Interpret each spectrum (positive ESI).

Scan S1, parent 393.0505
69.034|47 [C4H5O+]
74.097|202
125.060|44 [C7H9O2+]
167.069|37
177.054|107 [C10H9O3+]
191.071|371 [C11H11O3+]
192.078|999 [C11H12O3+•]
232.977|226 [C9H7Cl2O3+]
286.292|32
303.330|90
319.207|37
333.112|83
361.105|45
362.112|35
365.140|231
366.138|58
Identity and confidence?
C16H19Cl2O7+; most likely C16H18Cl2O7 as [M+H]+. No structure assigned. A better scan would help confirm this. Retention time: 9.7 min.
Possible structures for C16H20Cl2O8 [M+H-H2O]+ (probability): 7% CCc1c(Cl)c(O)c(Cl)c(O)c1C(=O)OC1C(C)OC(O)C(OC)C1O; 4% CCc1c(Cl)c(O)c(Cl)c(O)c1C(=O)OC1C(O)C(C)OC(O)C1OC; 89% something else

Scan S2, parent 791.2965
59.050|205 [C3H7O+]
69.034|70 [C4H5O+]
83.050|74 [C5H7O+]
84.081|57
93.070|93 [C7H9+]
107.086|101 [C8H11+]
109.065|65 [C7H9O+]
114.055|115
117.092|55 [C6H13O2+]
121.065|238 [C8H9O+]
125.060|334 [C7H9O2+]
131.085|49 [C10H11+]
145.101|73 [C11H13+]
147.117|92 [C11H15+]
159.117|64 [C12H15+]
232.977|999 [C9H7Cl2O3+]
234.974|60
252.134|70
280.130|53
298.035|56
434.240|55
452.249|78
What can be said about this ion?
Ion formula probably C41H53Cl2O11+. This ion alone may not settle the call. Retention time: 9.7 min.

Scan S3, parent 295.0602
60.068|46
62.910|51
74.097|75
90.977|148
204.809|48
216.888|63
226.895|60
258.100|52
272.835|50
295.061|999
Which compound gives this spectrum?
Likely inorganic or metal-containing ion. Retention time: 5.9 min.

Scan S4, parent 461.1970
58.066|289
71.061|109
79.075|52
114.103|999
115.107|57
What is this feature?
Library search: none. Candidate ion formulas, none certain: C29H25N4O2+ 0.15. By mass alone: 114.103 C5H12N3+, 58.066 C3H8N+. Retention time: 2.0 min.

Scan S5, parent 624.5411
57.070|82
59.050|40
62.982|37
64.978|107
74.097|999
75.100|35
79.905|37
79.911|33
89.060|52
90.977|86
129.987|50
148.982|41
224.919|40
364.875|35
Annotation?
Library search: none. Formula: undetermined. By mass alone: 89.060 C4H9O2+, 74.097 C4H12N+. Retention time: 11.4 min.

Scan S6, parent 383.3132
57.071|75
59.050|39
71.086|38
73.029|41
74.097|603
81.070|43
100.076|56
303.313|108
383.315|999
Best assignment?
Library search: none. Formula: undetermined. By mass alone: 100.076 C5H10NO+, 81.070 C6H9+, 74.097 C4H12N+, 71.086 C5H11+. Retention time: 11.2 min.

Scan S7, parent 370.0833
74.097|342 [C4H12N+]
122.097|86 [C8H12N+]
144.081|999 [C10H10N+]
145.084|85
150.091|364 [C9H12NO+]
160.076|130 [C10H10NO+]
165.054|128 [C9H9O3+]
168.081|209
170.097|381 [C12H12N+]
171.090|123 [C9H12N2Na+]
173.107|90 [C11H13N2+]
196.076|69
198.091|74
228.102|148 [C14H14NO2+]
257.036|78 [C11H10N2NaO2S+]
291.148|139
309.159|240
310.166|250
311.171|72
319.144|131
337.155|139
351.168|114
Annotation?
C16H17N3NaO4S+; most likely C16H17N3O4S as [M+Na]+. No structure assigned. This ion alone may not settle the call. Retention time: 3.8 min.

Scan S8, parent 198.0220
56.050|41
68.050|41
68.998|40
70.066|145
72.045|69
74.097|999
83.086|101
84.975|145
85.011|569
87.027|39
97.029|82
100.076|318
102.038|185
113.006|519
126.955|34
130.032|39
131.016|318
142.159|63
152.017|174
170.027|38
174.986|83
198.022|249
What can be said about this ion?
Ion formula probably C8H8NO3S+. Retention time: 3.0 min.

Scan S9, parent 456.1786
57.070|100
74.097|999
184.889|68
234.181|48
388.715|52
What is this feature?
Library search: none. Formula: undetermined. By mass alone: 74.097 C4H12N+, 57.070 C4H9+. Retention time: 8.3 min.

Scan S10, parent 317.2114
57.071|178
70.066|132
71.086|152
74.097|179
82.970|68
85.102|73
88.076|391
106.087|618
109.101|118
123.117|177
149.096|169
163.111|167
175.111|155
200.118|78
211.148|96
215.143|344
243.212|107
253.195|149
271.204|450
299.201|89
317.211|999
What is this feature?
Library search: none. Formula: undetermined. Mass differences fit H2O to 299.201, CH2O2 + H2O to 253.195, C2H2O3 to 243.212. By mass alone: 149.096 C10H13O+, 123.117 C9H15+, 109.101 C8H13+, 106.087 C4H12NO2+, 88.076 C4H10NO+, 85.102 C6H13+, 74.097 C4H12N+, 70.066 C4H8N+. Possible markers: 70.066 (proline immonium). Retention time: 8.5 min.

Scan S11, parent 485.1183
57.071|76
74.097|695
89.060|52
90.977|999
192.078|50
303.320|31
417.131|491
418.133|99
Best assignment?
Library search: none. Formula: undetermined. By mass alone: 89.060 C4H9O2+, 74.097 C4H12N+. Retention time: 9.7 min.

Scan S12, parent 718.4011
83.050|392 [C5H7O+]
88.076|187 [C4H10NO+]
98.097|152 [C6H12N+]
101.060|574 [C5H9O2+]
116.071|66 [C5H10NO2+]
127.075|121 [C7H11O2+]
132.102|57 [C6H14NO2+]
145.087|110 [C7H13O3+]
156.102|88 [C8H14NO2+]
174.113|999 [C8H16NO3+]
175.116|52
532.468|58
559.792|58
Best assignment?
[M+H]+ of C35H59NO14; a weak lead is COC1C(O)CC(=O)OC(C)C(O)C=CC=CC(O)C(C)CC(CC=O)C1OC1OC(C)C(OC2CC(C)(O)C(O)C(C)O2)C(N(C)C)C1O or something close to it. Retention time: 3.7 min.
Possible structures for C35H59NO14 [M+H]+ (probability): 35% COC1C(O)CC(=O)OC(C)C(O)C=CC=CC(O)C(C)CC(CC=O)C1OC1OC(C)C(OC2CC(C)(O)C(O)C(C)O2)C(N(C)C)C1O; 65% something else

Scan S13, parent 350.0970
68.050|232 [C4H6N+]
69.054|44
79.055|40
91.055|63
106.066|999
107.069|458
114.001|125
115.005|36
115.997|42 [C4H3FNS+]
118.066|122
119.069|82
140.017|33
146.060|49 [C9H8NO+]
147.063|43 [C7H12FS+]
158.027|935 [C6H8NO2S+]
159.031|554
160.022|360
174.055|484 [C10H8NO2+]
175.059|425
192.048|71 [C10H10NOS+]
193.052|74
194.042|38
Which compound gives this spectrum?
C16H17FN3O3S+; most likely C16H16FN3O3S as [M+H]+. No structure assigned. Retention time: 2.4 min.

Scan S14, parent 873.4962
73.065|51 [C4H9O+]
83.050|297 [C5H7O+]
87.045|251 [C4H7O2+]
88.076|143 [C4H10NO+]
89.060|999 [C4H9O2+]
90.064|40
98.097|101 [C6H12N+]
101.060|403 [C5H9O2+]
102.956|33
116.071|76 [C5H10NO2+]
117.091|53 [C6H13O2+]
118.029|34
127.075|112 [C7H11O2+]
132.102|71 [C6H14NO2+]
133.086|372 [C6H13O3+]
145.086|140 [C7H13O3+]
156.102|130 [C8H14NO2+]
174.113|903 [C8H16NO3+]
175.116|48
177.112|62 [C8H17O4+]
288.712|35
716.716|39
Annotation?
C43H73N2O16+; most likely C43H69NO16 as [M+NH4]+. No structure assigned. Retention time: 5.1 min.

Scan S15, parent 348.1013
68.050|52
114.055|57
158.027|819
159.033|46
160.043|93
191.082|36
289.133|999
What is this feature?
C16H18N3O4S+; most likely C16H17N3O4S as [M+H]+. No structure assigned. Much of the strong signal is not assigned to this ion. Retention time: 4.0 min.

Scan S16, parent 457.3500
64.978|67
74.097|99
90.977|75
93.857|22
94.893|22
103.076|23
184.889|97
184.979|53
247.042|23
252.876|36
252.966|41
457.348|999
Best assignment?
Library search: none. Formula: undetermined. By mass alone: 103.076 C5H11O2+, 74.097 C4H12N+. Retention time: 12.9 min.

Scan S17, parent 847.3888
83.050|77 [C5H7O+]
109.065|247 [C7H9O+]
144.081|380 [C10H10N+]
167.070|88 [C9H11O3+]
174.113|134 [C8H16NO3+]
194.081|79 [C10H12NO3+]
209.107|87 [C14H13N2+]
222.113|88 [C12H16NO3+]
237.102|106 [C15H13N2O+]
281.164|210 [C18H21N2O+]
341.185|200 [C18H26N2NaO3+]
496.259|213
556.281|999 [C33H38N3O5+]
557.283|207
578.264|126 [C33H37N3NaO5+]
663.351|84
727.342|123
765.384|363 [C42H54N4NaO8+]
766.390|97
787.369|770 [C44H52N4NaO8+]
788.366|245 [C45H53N2NaO9+•]
847.386|302 [C46H56N4NaO10+ precursor]
Identity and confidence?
C46H56N4NaO10+; most likely C46H56N4O10 as [M+Na]+. No structure assigned. Retention time: 6.7 min.
Possible structures for C46H56N4O10 [M+Na]+ (probability): 30% Vincristine, CCC1(O)CC2CN(CCc3c([nH]c4ccccc34)C(C(=O)OC)(c3cc4c(cc3OC)N(C=O)C3C(O)(C(=O)OC)C(OC(C)=O)C5(CC)C=CCN6CCC43C65)C2)C1; 70% something else

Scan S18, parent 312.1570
74.097|99 [C4H12N+]
157.101|34
169.101|100 [C13H13+]
173.096|30
267.174|50
271.130|999 [C15H20NaO3+]
272.133|162
What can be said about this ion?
C17H23NNaO3+; most likely C17H23NO3 as [M+Na]+. No structure assigned. This ion alone may not settle the call. Retention time: 7.9 min.

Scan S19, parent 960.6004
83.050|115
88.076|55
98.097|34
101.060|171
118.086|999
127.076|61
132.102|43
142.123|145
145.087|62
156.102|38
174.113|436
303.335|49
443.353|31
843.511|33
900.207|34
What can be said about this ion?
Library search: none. Formula: undetermined. By mass alone: 174.113 C8H16NO3+, 142.123 C8H16NO+, 127.076 C7H11O2+, 118.086 C5H12NO2+, 101.060 C5H9O2+, 83.050 C5H7O+. Retention time: 3.8 min.

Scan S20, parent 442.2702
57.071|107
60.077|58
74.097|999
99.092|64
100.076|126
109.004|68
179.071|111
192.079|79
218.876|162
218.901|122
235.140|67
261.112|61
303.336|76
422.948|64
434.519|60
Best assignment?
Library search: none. Formula: undetermined. By mass alone: 100.076 C5H10NO+, 99.092 C5H11N2+. Retention time: 7.6 min.

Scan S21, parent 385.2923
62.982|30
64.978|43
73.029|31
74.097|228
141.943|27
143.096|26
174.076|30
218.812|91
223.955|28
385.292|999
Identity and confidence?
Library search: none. Formula: undetermined. By mass alone: 174.076 C7H12NO4+, 74.097 C4H12N+, 73.029 C3H5O2+. Retention time: 11.7 min.

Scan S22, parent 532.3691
57.071|93 [C4H9+]
74.097|999
87.045|51 [C4H7O2+]
89.060|164 [C4H9O2+]
103.040|153 [C4H7O3+]
133.086|81 [C6H13O3+]
Best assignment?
Ion formula probably C24H54NO11+. This spectrum alone may not be enough to confirm it. Retention time: 3.7 min.

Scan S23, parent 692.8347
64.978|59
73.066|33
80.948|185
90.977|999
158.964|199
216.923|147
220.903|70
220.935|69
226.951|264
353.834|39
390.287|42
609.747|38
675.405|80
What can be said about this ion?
Likely inorganic or metal-containing ion. Retention time: 14.0 min.

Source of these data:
MS platform: Q Exactive HF
Preparation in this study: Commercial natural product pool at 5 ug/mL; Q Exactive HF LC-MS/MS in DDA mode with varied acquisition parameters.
Sample: method: DDA, isolation window setting 3; dose: 5 ug/mL; material: commercial natural products pool
Study: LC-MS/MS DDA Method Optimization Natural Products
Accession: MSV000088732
